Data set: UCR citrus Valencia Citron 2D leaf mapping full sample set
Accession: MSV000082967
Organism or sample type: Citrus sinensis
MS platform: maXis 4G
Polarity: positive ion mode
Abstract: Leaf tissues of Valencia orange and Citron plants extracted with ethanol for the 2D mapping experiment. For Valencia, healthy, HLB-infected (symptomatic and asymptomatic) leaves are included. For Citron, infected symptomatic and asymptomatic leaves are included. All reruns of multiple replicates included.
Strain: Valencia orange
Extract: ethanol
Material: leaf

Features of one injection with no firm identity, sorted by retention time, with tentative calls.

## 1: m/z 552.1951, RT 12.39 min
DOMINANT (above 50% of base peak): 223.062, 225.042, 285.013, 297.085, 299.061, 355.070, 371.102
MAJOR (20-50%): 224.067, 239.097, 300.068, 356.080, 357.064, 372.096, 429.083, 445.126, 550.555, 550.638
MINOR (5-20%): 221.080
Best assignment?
Reads as siloxane background ion. Estimated probability 0.95.

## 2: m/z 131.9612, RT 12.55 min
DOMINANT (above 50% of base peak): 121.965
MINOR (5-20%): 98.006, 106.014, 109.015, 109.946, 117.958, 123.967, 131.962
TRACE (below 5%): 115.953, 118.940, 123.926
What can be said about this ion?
Reads as inorganic or metal-containing ion. Estimated probability 0.80.

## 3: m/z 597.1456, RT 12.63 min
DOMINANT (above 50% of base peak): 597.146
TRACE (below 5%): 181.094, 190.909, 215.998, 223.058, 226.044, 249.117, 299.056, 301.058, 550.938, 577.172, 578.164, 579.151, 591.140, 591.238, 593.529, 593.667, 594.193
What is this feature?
Reads as siloxane background ion. This scan alone may not settle the call. Estimated probability 0.93.

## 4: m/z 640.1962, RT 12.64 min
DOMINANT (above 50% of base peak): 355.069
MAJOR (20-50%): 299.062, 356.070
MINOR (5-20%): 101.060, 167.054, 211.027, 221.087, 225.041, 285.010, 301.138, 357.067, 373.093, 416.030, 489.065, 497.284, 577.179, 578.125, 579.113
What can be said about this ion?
Reads as siloxane background ion. This scan alone may not settle the call. Estimated probability 0.93.

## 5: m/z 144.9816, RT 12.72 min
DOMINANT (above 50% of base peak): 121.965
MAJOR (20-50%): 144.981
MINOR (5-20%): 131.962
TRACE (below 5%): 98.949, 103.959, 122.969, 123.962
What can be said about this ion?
Reads as inorganic or metal-containing ion. Estimated probability 0.80.

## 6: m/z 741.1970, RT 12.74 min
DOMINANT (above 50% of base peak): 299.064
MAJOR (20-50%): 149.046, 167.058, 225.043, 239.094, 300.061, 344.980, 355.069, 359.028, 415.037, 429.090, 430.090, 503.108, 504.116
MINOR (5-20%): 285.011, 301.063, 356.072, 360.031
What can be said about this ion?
Reads as siloxane background ion. Estimated probability 0.95.

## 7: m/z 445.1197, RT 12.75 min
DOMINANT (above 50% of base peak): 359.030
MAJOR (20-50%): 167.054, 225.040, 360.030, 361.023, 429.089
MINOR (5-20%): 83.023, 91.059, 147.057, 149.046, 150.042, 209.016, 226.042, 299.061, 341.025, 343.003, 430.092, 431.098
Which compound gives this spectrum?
Reads as siloxane background ion. Estimated probability 0.95.

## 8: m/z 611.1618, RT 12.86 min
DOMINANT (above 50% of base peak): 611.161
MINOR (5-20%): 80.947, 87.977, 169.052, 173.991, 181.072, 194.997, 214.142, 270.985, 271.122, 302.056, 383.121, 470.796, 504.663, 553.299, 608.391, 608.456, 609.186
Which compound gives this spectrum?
Tentative composition C27H31O16+. This scan alone may not settle the call.

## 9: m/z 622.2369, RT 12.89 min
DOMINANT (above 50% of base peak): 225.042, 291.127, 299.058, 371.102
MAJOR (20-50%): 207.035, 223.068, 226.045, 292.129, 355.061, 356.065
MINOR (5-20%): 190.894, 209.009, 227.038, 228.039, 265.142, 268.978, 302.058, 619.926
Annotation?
Reads as siloxane background ion. This scan alone may not settle the call. Estimated probability 0.93.

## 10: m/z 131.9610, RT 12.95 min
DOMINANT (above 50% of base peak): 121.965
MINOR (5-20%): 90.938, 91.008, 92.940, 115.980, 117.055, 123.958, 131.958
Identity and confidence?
Reads as inorganic or metal-containing ion. This scan alone may not settle the call. Estimated probability 0.76.

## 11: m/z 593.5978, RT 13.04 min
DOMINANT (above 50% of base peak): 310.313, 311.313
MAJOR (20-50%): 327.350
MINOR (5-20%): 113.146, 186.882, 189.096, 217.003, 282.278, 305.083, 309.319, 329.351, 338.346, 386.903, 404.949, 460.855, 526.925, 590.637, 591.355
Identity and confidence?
C38H77N2O2+; most likely C38H76N2O2 as [M+H]+. No structure assigned.

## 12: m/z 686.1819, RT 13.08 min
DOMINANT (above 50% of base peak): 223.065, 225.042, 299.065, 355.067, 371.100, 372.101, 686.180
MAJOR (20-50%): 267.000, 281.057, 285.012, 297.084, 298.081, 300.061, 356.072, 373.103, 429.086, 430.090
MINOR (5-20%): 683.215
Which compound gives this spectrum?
Reads as siloxane background ion. Estimated probability 0.95.

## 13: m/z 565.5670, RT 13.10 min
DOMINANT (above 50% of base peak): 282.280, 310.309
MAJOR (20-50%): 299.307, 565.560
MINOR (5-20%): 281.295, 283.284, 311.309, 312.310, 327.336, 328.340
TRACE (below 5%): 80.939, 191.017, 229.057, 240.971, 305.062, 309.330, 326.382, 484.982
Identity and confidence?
[M+H]+ of C36H72N2O2; probably N-[2-(hexadecanoylamino)ethyl]octadecanamide, CCCCCCCCCCCCCCCCCC(=O)NCCNC(=O)CCCCCCCCCCCCCCC or a near isomer. Estimated probability 0.71.
Possible structures for C36H72N2O2 [M+H]+ (probability): 71% N-[2-(hexadecanoylamino)ethyl]octadecanamide, CCCCCCCCCCCCCCCCCC(=O)NCCNC(=O)CCCCCCCCCCCCCCC; 29% not listed

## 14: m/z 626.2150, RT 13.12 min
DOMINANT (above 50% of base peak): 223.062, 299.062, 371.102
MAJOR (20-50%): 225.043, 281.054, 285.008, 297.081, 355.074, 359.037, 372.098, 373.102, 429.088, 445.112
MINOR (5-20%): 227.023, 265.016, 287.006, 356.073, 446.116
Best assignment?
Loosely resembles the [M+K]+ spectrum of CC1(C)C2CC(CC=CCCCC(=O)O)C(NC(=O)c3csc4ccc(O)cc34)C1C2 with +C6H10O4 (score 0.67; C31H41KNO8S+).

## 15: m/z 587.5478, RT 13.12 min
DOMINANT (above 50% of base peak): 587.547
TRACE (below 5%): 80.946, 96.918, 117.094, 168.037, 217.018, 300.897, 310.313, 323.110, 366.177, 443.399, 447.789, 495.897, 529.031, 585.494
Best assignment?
The ion is C36H72N2NaO2+. This ion alone may not settle the call.

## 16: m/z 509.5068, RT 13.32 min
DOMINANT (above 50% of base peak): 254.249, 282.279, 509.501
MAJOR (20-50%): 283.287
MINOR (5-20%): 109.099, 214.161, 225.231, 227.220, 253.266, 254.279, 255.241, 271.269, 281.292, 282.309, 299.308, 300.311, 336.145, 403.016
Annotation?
Tentatively N-[2-(tetradecanoylamino)ethyl]hexadecanamide, CCCCCCCCCCCCCCCC(=O)NCCNC(=O)CCCCCCCCCCCCC or a related isomer (C32H64N2O2, [M+H]+). This scan alone may not settle the call. Estimated probability 0.59.
Possible structures for C32H64N2O2 [M+H]+ (probability): 59% N-[2-(tetradecanoylamino)ethyl]hexadecanamide, CCCCCCCCCCCCCCCC(=O)NCCNC(=O)CCCCCCCCCCCCC; 41% not listed

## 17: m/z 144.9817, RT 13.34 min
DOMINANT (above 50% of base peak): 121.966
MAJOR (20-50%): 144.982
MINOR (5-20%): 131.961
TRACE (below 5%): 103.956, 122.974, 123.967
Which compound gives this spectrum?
Reads as inorganic or metal-containing ion. Estimated probability 0.80.

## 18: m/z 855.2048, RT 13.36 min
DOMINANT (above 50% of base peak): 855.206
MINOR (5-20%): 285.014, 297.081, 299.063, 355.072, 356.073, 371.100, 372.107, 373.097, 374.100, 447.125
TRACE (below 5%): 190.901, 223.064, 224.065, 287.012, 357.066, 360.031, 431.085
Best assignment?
Tentative composition C42H40NaO18+. This scan alone may not settle the call. Estimated probability 0.73.

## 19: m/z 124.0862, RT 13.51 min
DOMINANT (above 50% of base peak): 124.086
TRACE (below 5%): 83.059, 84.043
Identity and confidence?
The ion is C6H10N3+. This scan alone may not settle the call.

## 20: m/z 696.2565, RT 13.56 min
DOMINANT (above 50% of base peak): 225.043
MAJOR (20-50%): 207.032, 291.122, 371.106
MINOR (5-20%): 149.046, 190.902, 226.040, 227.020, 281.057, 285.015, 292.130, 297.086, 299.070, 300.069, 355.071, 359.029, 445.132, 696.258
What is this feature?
Reads as siloxane background ion. This scan alone may not settle the call. Estimated probability 0.93.

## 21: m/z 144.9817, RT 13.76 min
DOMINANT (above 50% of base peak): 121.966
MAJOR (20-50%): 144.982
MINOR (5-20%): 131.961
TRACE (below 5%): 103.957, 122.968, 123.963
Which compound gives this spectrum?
Reads as inorganic or metal-containing ion. Estimated probability 0.80.

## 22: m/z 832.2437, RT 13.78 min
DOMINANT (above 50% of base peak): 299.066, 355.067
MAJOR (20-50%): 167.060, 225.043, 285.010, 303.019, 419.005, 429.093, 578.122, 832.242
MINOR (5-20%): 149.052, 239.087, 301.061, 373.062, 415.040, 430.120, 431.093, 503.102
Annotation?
Reads as siloxane background ion. This scan alone may not settle the call. Estimated probability 0.93.

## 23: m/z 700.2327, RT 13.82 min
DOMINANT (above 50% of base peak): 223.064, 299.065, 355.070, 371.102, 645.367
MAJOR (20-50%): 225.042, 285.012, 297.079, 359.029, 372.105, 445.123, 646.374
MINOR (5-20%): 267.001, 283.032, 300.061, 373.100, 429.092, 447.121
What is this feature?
Reads as siloxane background ion. This scan alone may not settle the call. Estimated probability 0.93.

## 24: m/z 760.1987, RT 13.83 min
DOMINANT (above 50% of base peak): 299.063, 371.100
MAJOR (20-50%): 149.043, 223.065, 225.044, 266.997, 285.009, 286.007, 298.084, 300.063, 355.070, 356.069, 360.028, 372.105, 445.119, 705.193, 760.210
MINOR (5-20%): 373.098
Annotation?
Reads as siloxane background ion. This scan alone may not settle the call. Estimated probability 0.93.

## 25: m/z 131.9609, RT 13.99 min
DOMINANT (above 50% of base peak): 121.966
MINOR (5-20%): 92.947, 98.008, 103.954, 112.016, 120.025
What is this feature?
Reads as inorganic or metal-containing ion. This scan alone may not settle the call. Estimated probability 0.75.
